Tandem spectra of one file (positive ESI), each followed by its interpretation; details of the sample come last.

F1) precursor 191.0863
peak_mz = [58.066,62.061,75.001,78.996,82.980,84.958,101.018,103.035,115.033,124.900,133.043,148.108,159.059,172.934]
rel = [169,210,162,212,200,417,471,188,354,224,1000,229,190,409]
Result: Losses from the precursor: CH4O to 159.059. No confident formula. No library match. Retention 309 s.

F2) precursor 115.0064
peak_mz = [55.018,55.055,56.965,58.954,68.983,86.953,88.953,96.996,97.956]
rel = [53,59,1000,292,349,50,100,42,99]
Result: Reads as inorganic or metal-containing ion. Confidence 0.80. Retention 310 s.

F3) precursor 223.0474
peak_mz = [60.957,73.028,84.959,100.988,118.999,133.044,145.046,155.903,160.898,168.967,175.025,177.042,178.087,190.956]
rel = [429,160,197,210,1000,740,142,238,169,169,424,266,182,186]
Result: Losses from the precursor: CH2O2 to 177.042. No confident formula. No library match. Retention 311 s.

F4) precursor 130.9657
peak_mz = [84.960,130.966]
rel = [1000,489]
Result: Reads as inorganic or metal-containing ion. Confidence 0.65. Retention 343 s.

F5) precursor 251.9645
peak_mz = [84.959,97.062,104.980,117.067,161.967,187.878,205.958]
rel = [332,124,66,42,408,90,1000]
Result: Reads as inorganic or metal-containing ion. Confidence 0.80. Retention 345 s.

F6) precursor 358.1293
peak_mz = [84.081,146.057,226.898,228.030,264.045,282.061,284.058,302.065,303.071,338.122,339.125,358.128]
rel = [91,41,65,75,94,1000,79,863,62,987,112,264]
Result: Losses from the precursor: HF to 338.122, C4H8 to 302.065. No confident formula. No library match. Retention 355 s.

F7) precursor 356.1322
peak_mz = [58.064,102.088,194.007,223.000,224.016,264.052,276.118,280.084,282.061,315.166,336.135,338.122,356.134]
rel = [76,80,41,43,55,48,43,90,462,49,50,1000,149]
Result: Losses from the precursor: H2O to 338.122. No confident formula. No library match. Retention 356 s.

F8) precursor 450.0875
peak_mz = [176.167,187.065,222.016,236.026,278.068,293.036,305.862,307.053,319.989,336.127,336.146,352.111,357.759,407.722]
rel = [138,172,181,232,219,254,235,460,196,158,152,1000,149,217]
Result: Losses from the precursor: H3PO4 to 352.111. No confident formula. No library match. Retention 362 s.

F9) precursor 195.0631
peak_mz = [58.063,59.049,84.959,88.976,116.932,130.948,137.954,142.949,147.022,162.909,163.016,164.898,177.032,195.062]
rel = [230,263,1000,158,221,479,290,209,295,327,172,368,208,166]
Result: No confident formula. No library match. Retention 373 s.

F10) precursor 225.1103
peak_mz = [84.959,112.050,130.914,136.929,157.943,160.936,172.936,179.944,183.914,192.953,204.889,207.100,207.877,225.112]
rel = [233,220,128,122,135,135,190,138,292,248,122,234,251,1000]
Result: Losses from the precursor: H2O to 207.100. No confident formula. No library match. Retention 375 s.

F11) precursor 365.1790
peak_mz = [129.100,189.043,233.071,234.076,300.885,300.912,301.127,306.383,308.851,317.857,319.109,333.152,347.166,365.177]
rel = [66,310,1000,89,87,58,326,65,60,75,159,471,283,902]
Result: Losses from the precursor: CH4O to 333.152. No confident formula. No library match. Retention 394 s.

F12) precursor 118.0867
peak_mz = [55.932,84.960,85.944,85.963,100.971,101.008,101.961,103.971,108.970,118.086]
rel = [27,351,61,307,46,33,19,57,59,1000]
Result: Reads as inorganic or metal-containing ion. Confidence 0.80. Retention 395 s.

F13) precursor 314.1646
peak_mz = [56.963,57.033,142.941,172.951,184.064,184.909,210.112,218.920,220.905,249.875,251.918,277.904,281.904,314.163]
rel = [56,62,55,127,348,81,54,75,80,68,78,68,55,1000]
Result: Best ion formula, uncertain: C12H28NO6S+. Retention 398 s.

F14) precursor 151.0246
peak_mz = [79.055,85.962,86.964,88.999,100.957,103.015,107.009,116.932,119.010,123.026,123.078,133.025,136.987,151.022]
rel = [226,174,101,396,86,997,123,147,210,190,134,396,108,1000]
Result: No confident formula. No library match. Retention 436 s.

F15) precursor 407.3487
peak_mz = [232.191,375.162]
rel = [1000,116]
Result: Ranked ion formulas (unconfirmed): C21H47N2O5+ (score 0.12, explains 53%). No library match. Retention 475 s.

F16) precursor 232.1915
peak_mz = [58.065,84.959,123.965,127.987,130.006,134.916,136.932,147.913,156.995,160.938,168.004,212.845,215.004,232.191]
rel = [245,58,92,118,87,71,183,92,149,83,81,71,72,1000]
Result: Best ion formula, uncertain: C12H26NO3+. Retention 476 s.

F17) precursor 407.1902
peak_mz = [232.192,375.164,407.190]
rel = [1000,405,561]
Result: Losses from the precursor: CH4O to 375.164. No confident formula. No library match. Retention 485 s.

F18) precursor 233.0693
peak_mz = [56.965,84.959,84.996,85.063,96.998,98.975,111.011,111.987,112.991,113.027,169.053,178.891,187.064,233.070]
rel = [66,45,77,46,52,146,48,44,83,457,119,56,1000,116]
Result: Probably not a sample metabolite as such: calcium adduct ion, CaC8H17O5+. Confidence 0.60. Retention 486 s.

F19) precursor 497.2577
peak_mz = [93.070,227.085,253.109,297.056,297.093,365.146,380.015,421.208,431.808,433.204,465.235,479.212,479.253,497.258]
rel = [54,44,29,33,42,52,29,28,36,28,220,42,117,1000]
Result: No confident formula. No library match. Retention 501 s.

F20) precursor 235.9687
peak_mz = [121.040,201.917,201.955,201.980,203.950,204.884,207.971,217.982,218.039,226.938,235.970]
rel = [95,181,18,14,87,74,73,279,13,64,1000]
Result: Reads as inorganic or metal-containing ion. Confidence 0.65. Retention 501 s.

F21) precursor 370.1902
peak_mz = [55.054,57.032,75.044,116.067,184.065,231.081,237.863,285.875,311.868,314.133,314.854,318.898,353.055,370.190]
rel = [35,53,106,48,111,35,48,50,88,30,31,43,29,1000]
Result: No confident formula. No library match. Retention 506 s.

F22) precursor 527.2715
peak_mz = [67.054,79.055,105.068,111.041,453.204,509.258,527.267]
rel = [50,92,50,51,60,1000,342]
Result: No confident formula. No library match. Retention 531 s.

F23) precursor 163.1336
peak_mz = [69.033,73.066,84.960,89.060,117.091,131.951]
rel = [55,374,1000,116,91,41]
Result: C8H19O3+; most likely C8H18O3 as [M+H]+. No structure assigned. Some main peaks are unassigned, so the spectrum may be mixed. Retention 548 s.

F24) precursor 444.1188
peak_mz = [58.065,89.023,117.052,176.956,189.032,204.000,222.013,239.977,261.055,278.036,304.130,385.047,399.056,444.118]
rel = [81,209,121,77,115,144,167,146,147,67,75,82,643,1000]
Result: No confident formula. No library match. Retention 607 s.

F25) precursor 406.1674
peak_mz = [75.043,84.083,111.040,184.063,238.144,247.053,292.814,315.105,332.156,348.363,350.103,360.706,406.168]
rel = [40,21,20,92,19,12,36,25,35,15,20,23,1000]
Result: Losses from the precursor: C4H8 to 350.103. No confident formula. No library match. Retention 615 s.

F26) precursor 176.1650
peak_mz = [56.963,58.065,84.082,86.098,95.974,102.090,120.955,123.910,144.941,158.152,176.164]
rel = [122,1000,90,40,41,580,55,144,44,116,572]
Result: No confident formula. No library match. Retention 625 s.

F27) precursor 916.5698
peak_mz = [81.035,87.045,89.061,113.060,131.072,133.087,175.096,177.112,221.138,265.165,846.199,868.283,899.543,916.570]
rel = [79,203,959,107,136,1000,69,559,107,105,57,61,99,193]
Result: [M+NH4]+ of C40H82O21, probably OCCOCCOCCOCCOCCOCCOCCOCCOCCOCCOCCOCCOCCOCCOCCOCCOCCOCCOCCOCCO. Class: Organooxygen compounds. Confidence 0.73. Retention 648 s.
Structure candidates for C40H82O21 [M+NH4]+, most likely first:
- OCCOCCOCCOCCOCCOCCOCCOCCOCCOCCOCCOCCOCCOCCOCCOCCOCCOCCOCCOCCO 73%
- other 27%
Peak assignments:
- m/z 87.045 C4H7O2+
- m/z 89.061 C4H9O2+
- m/z 113.060 C6H9O2+
- m/z 133.087 C6H13O3+
- m/z 177.112 C8H17O4+
- m/z 221.138 C10H21O5+
- m/z 265.165 C12H25O6+
- m/z 899.543 C40H83O21+ (NH3 lost)
- m/z 916.570 precursor

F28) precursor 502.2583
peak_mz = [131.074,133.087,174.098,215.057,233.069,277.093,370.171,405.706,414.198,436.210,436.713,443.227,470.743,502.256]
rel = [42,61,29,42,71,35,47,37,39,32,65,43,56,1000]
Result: No confident formula. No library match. Retention 657 s.

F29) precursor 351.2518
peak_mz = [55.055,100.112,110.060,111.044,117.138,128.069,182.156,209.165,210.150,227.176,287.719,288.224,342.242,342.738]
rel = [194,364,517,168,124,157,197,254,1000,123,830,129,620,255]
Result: No confident formula. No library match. Retention 665 s.

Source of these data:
Sample origin: Mus musculus
Acquired on: 6545 Q-TOF LC/MS
Material: bronchoalveolar lavage fluid
Treatment: untreated control
Latitude and longitude as deposited: 40.00 N, 83.02 W
Health: healthy
Extract: chloroform-methanol-water (1:3:1)
Title: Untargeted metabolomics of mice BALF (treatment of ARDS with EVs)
